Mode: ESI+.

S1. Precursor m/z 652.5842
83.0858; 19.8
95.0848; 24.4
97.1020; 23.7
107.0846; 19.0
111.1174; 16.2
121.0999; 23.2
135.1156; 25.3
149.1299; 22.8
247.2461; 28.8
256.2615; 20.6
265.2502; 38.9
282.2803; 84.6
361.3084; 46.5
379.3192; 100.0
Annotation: Small ions: 111.1174 C8H15+, 97.1020 C7H13+, 83.0858 C6H11+. Eluted at 8.7 min.

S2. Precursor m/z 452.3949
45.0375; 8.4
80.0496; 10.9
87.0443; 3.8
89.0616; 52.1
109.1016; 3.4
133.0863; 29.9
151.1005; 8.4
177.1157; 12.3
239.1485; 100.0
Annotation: Likely CCCCCCCCCCCCCCOCCOCCOCCOCCOCCO or a close isomer (C24H50O6, [M+NH4]+). Estimated probability 0.73. Eluted at 8.6 min.
Possible structures for C24H50O6 [M+NH4]+ (probability): CCCCCCCCCCCCCCOCCOCCOCCOCCOCCO (0.73); none of these (0.27)
Annotated peaks: m/z 239.1485 C10H23O6+

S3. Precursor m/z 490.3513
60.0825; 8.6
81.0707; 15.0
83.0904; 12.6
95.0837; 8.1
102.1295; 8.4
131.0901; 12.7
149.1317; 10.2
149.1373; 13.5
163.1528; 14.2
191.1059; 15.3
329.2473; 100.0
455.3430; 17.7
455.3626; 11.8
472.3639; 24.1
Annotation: The ion is C24H53KNO6+. This ion alone may not settle the call. Eluted at 8.6 min.

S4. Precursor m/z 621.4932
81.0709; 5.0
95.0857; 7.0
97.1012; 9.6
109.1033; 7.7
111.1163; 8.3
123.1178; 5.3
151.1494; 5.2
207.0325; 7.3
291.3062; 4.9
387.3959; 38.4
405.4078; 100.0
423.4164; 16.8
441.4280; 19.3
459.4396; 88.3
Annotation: The ion is C34H69O9+. Eluted at 8.6 min.

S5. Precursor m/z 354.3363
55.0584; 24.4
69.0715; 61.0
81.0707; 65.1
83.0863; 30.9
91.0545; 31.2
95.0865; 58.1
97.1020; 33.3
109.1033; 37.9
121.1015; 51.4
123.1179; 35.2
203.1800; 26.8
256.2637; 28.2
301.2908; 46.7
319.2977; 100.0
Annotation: C22H44NO2+; most likely C22H43NO2 as [M+H]+. No structure assigned. Estimated probability 0.75. Eluted at 8.7 min.
Annotated peaks: m/z 319.2977 C22H39O+ loss of H2O + NH3; m/z 301.2908 C22H37+ loss of 2 H2O + NH3; m/z 256.2637 C16H34NO+ loss of C6H10O; m/z 123.1179 C9H15+; m/z 121.1015 C9H13+; m/z 97.1020 C7H13+; m/z 95.0865 C7H11+; m/z 91.0545 C7H7+; m/z 83.0863 C6H11+; m/z 81.0707 C6H9+; m/z 69.0715 C5H9+

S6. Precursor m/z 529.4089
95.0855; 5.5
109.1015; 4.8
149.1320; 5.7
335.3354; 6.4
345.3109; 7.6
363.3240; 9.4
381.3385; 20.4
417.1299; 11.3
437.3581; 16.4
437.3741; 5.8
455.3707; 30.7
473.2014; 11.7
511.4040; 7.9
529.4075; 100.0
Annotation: C30H57O7+; most likely C30H56O7 as [M+H]+. No structure assigned. Estimated probability 0.71. Eluted at 8.6 min.
Annotated peaks: m/z 529.4075 C30H57O7+ (precursor); m/z 511.4040 C30H55O6+ loss of H2O; m/z 455.3707 C27H51O5+ loss of C3H6O2; m/z 437.3581 C27H49O4+ loss of C3H8O3; m/z 381.3385 C24H45O3+; m/z 363.3240 C24H43O2+; m/z 149.1320 C11H17+; m/z 109.1015 C8H13+; m/z 95.0855 C7H11+

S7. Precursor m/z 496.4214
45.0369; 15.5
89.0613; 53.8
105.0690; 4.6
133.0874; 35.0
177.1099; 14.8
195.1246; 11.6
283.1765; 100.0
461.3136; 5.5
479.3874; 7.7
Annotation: C26H58NO7+; most likely C26H54O7 as [M+NH4]+. No structure assigned. Estimated probability 0.89. Eluted at 8.6 min.
Possible structures for C26H54O7 [M+NH4]+ (probability): 3,6,9,12,15,18-Hexaoxadotriacontan-1-ol, CCCCCCCCCCCCCCOCCOCCOCCOCCOCCOCCO (0.30); CCCCCCCCCCCCC(C)OCCOCCOCCOCCOCCOCCO (in silico) (0.07); none of these (0.63)
Annotated peaks: m/z 283.1765 C12H27O7+; m/z 105.0690 C8H9+

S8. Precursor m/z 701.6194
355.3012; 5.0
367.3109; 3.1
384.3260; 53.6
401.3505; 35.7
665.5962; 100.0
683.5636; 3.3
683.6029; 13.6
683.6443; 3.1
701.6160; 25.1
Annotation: [M+H]+ of C44H80N2O4; a weak lead is CCCCCCC(O)CCCCCCCCCCC(=O)NCc1cccc(CNC(=O)CCCCCCCCCCC(O)CCCCCC)c1 or something close to it. Class: Fatty Acyls. Estimated probability 0.55. Eluted at 8.6 min.
Possible structures for C44H80N2O4 [M+H]+ (probability): CCCCCCC(O)CCCCCCCCCCC(=O)NCc1cccc(CNC(=O)CCCCCCCCCCC(O)CCCCCC)c1 (0.55); CCCCCCC(O)CCCCCCCCCCC(=O)NCc1ccc(CNC(=O)CCCCCCCCCCC(O)CCCCCC)cc1 (0.05); none of these (0.40)
Annotated peaks: m/z 701.6160 C44H81N2O4+ (precursor); m/z 683.6029 C44H79N2O3+ loss of H2O; m/z 665.5962 C44H77N2O2+ loss of 2 H2O; m/z 401.3505 C26H45N2O+; m/z 384.3260 C26H42NO+; m/z 355.3012 C25H39O+

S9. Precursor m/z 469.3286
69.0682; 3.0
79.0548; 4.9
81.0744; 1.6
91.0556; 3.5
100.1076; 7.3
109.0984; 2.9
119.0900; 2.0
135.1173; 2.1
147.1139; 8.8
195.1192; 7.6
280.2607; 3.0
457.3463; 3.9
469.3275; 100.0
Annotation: The ion is C25H50KO5+. This ion alone may not settle the call. Eluted at 8.7 min.

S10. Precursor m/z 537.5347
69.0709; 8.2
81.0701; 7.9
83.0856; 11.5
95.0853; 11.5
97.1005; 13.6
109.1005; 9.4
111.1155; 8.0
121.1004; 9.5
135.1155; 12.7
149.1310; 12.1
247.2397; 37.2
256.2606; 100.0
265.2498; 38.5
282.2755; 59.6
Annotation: The ion is C34H69N2O2+. Some main peaks are unassigned, so the spectrum may be mixed. Eluted at 8.7 min.

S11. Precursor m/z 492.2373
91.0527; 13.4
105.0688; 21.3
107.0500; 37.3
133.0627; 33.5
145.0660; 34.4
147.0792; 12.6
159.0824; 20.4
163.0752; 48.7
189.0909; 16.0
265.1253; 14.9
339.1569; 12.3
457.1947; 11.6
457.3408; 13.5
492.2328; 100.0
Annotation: Ion formula probably C29H34NO6+. Estimated probability 0.58. Eluted at 8.7 min.
Annotated peaks: m/z 492.2328 C29H34NO6+ (precursor); m/z 339.1569 C21H23O4+; m/z 189.0909 C12H13O2+; m/z 163.0752 C10H11O2+; m/z 147.0792 C10H11O+; m/z 145.0660 C10H9O+; m/z 107.0500 C7H7O+; m/z 105.0688 C8H9+; m/z 91.0527 C7H7+

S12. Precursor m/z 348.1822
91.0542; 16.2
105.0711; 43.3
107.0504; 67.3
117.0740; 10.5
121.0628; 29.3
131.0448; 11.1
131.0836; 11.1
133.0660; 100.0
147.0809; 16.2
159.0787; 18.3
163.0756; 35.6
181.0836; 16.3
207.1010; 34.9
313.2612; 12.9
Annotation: C19H26NO5+; most likely C19H22O5 as [M+NH4]+. No structure assigned. Estimated probability 0.73. Eluted at 8.6 min.
Possible structures for C19H22O5 [M+NH4]+ (probability): OCC(O)COc1ccc(Cc2ccc(OCC3CO3)cc2)cc1 (0.14); OCC(O)COc1ccccc1Cc1ccccc1OCC1CO1 (0.06); OCC(O)COc1ccccc1Cc1ccc(OCC2CO2)cc1 (0.05); none of these (0.75)
Annotated peaks: m/z 207.1010 C12H15O3+; m/z 163.0756 C10H11O2+; m/z 159.0787 C11H11O+; m/z 147.0809 C10H11O+; m/z 133.0660 C9H9O+; m/z 107.0504 C7H7O+; m/z 105.0711 C8H9+; m/z 91.0542 C7H7+

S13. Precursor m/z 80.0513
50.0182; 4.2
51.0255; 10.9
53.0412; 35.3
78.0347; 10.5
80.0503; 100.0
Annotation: The ion is C5H6N+. Eluted at 8.7 min.

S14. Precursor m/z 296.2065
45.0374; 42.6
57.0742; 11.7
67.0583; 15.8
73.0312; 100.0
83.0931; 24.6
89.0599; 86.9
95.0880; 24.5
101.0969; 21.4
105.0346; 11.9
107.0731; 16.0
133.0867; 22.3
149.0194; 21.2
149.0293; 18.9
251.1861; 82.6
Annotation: C13H30NO6+; most likely C13H26O6 as [M+NH4]+. No structure assigned. Some main peaks are unassigned, so the spectrum may be mixed. Eluted at 8.6 min.

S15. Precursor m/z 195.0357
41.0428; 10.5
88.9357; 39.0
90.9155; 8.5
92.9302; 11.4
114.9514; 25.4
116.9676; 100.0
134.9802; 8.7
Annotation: Likely inorganic or metal-containing ion. Estimated probability 0.80. Eluted at 8.7 min.

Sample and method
Source given for the study: unidentified soil organisms
Mass spectrometer: TripleTOF 5600
Study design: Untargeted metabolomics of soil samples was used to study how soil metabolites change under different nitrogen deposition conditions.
Material: soil
Method: positive mode, TripleTOF 5600
Dataset: Nitrogen deposition soil samples
